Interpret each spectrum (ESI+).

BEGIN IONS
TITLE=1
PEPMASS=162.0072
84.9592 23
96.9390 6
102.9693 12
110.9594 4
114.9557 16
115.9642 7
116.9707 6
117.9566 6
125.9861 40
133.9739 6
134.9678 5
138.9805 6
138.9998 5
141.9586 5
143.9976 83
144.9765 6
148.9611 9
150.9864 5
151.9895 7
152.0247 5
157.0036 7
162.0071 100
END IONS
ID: Reads as inorganic or metal-containing ion. This scan alone may not settle the call. RT = 10.0 min

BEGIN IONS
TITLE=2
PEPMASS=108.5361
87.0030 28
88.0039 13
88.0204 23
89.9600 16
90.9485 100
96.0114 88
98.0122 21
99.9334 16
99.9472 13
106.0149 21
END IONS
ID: Reads as inorganic or metal-containing ion. This scan alone may not settle the call. RT = 10.0 min

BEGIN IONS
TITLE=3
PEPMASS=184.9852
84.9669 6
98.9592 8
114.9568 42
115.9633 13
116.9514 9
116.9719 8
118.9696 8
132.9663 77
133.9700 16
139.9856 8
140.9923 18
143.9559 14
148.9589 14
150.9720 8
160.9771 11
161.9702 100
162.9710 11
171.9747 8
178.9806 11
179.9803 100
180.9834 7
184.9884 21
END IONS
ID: Reads as inorganic or metal-containing ion. RT = 10.0 min

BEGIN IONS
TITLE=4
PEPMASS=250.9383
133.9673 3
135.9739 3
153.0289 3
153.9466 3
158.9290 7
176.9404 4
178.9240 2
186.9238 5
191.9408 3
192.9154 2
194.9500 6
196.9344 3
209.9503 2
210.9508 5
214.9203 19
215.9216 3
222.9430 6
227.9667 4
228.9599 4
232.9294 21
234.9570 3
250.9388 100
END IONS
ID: Tentative composition C4H5NaO7PS+. This scan alone may not settle the call. RT = 10.0 min

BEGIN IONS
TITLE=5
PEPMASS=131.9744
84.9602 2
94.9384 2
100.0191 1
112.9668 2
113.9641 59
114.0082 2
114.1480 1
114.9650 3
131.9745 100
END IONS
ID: Reads as inorganic or metal-containing ion. RT = 10.0 min

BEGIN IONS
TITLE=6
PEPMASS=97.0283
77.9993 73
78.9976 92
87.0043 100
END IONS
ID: Tentative composition C5H5O2+. This scan alone may not settle the call. Some main peaks are unassigned, so the spectrum may be mixed. RT = 10.0 min

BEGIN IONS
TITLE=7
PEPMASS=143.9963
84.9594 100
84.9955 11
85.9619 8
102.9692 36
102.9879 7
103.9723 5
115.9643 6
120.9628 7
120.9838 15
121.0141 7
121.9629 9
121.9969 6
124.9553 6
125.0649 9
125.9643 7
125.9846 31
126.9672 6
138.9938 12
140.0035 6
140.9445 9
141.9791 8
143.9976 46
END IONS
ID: Reads as inorganic or metal-containing ion. RT = 10.0 min

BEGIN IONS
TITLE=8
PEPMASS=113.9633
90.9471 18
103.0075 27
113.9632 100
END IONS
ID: Reads as inorganic or metal-containing ion. This scan alone may not settle the call. RT = 10.0 min

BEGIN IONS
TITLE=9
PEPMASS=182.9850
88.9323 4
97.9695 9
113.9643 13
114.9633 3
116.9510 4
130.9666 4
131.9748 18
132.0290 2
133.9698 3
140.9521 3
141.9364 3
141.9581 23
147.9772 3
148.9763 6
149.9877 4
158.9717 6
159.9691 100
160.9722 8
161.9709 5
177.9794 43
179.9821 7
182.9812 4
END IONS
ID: Reads as inorganic or metal-containing ion. RT = 10.0 min

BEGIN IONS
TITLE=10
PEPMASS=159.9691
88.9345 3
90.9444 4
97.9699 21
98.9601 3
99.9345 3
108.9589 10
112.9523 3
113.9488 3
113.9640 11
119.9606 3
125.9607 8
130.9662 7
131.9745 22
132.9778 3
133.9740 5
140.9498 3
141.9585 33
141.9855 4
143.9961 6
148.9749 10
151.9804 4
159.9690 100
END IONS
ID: Reads as inorganic or metal-containing ion. This scan alone may not settle the call. RT = 10.0 min

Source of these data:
Organism: Homo sapiens
Acquired on: maXis
Run details: material: facial skin swab; clinical group: healthy; extract: ethanol-water 1:1; method: C18 reverse phase, ESI positive, maXis
Title: Shiseido skin samples
Keywords: skin, beauty products
MassIVE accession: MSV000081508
